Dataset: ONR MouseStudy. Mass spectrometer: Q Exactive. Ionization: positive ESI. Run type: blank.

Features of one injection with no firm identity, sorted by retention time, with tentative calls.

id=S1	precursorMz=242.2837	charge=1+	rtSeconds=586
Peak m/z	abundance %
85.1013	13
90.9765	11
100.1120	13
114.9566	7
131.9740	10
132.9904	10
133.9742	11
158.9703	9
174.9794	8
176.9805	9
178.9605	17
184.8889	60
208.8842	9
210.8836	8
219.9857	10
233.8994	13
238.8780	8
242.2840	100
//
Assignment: Ion formula C16H36N+; adduct and structure open.

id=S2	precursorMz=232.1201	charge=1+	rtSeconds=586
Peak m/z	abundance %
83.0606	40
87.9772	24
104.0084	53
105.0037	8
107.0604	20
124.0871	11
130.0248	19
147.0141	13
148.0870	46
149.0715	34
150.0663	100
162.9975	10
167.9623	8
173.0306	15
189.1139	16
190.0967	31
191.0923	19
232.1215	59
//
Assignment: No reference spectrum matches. No confident formula. Neutral losses: HNCO to 189.1139.

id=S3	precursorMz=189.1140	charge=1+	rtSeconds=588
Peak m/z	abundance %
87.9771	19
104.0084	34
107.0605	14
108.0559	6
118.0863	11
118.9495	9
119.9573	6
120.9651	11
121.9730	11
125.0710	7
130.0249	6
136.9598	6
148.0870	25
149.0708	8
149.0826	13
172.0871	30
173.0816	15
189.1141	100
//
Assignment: Tentative composition C10H13N4+.

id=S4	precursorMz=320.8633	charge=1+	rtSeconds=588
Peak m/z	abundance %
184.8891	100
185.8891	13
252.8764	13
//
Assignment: Reads as inorganic or metal-containing ion.

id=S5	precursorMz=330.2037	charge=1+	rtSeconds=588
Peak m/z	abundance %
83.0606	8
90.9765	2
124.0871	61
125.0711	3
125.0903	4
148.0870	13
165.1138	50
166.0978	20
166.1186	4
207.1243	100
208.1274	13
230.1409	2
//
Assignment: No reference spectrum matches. No confident formula.

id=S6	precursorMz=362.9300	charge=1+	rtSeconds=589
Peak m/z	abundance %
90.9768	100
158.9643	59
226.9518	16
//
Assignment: Likely salt cluster ion: C2H9O10SNa6+.

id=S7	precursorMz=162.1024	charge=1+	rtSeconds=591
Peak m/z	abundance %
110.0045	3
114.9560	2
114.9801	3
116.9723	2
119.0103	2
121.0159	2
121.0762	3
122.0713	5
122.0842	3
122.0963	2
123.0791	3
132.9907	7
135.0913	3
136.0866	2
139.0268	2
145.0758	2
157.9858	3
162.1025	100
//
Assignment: Ion formula C9H12N3+; adduct and structure open.

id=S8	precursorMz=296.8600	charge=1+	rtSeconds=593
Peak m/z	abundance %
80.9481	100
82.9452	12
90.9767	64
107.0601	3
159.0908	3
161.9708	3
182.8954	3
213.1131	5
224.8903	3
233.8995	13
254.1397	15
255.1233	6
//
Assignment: Reads as inorganic or metal-containing ion.

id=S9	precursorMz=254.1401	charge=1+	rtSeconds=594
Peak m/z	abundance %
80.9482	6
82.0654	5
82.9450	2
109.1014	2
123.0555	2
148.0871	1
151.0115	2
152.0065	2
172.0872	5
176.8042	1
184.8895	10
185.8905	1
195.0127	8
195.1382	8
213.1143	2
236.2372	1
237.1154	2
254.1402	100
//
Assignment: Tentative composition C14H16N5+. This spectrum alone may not be enough to confirm it.

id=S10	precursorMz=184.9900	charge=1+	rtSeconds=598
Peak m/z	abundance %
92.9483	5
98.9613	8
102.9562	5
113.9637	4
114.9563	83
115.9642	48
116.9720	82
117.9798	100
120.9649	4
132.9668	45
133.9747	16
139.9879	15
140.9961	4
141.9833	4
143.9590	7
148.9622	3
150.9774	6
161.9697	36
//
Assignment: Reads as inorganic or metal-containing ion.

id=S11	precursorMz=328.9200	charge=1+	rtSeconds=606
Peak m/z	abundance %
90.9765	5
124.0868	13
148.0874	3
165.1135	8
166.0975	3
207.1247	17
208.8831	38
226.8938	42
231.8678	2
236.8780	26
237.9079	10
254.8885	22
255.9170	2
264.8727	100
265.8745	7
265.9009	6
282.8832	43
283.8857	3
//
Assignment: Reads as inorganic or metal-containing ion.

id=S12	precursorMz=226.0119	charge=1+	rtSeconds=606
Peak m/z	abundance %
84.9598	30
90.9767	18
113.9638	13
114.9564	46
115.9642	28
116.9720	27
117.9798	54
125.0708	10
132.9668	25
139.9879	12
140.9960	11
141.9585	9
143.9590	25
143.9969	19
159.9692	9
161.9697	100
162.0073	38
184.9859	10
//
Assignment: Reads as inorganic or metal-containing ion.

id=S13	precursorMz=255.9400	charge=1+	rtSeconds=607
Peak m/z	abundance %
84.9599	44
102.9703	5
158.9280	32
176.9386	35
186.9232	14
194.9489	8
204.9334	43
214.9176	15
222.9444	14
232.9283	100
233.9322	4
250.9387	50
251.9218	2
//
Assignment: Reads as inorganic or metal-containing ion.

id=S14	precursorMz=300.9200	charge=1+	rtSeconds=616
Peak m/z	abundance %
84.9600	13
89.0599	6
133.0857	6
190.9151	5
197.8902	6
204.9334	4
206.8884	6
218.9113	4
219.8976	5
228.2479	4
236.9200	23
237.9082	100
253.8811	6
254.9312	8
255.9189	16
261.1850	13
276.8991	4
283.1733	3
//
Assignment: Reads as inorganic or metal-containing ion.

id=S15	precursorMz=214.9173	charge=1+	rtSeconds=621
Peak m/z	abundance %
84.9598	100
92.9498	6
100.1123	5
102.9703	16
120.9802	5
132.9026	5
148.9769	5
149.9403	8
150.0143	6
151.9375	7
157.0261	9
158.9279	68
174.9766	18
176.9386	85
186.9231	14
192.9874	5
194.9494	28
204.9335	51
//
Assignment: Reads as inorganic or metal-containing ion.

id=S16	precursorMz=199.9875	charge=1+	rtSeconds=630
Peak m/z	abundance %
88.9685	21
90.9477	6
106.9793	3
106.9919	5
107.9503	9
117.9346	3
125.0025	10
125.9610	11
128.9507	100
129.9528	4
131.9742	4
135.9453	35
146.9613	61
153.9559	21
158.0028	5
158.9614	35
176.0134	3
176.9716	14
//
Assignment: Reads as inorganic or metal-containing ion.

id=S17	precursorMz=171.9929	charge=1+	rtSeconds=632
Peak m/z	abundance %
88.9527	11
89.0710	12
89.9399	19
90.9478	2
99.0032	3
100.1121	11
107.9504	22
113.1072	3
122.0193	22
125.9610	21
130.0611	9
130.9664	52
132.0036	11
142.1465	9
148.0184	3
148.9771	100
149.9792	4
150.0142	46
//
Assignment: Reads as inorganic or metal-containing ion.

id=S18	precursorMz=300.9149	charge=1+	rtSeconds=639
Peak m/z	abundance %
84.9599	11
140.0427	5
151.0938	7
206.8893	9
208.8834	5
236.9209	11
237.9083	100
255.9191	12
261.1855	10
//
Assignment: Reads as inorganic or metal-containing ion.

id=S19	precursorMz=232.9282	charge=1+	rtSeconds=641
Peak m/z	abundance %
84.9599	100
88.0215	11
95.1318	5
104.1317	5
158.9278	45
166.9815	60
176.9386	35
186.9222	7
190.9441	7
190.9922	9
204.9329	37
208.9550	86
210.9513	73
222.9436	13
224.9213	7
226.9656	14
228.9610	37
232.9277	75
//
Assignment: Reads as inorganic or metal-containing ion.

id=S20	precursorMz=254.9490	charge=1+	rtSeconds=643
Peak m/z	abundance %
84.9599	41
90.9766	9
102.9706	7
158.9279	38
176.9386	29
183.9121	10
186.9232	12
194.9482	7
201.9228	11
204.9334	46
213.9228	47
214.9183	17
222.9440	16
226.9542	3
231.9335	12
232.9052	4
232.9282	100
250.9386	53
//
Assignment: Reads as inorganic or metal-containing ion.

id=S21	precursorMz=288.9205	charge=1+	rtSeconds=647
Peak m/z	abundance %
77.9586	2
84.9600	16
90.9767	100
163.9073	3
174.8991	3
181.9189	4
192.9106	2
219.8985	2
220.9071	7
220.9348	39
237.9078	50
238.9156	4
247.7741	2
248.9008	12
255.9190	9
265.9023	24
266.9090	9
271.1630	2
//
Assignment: Reads as inorganic or metal-containing ion.

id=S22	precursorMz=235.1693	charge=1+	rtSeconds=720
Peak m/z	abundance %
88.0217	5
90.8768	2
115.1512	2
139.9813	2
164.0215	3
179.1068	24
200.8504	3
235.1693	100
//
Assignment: Tentative composition C15H23O2+.
Assigned peaks: 235.1693 = C15H23O2+ precursor; 179.1068 = C11H15O2+ (C4H8 lost)
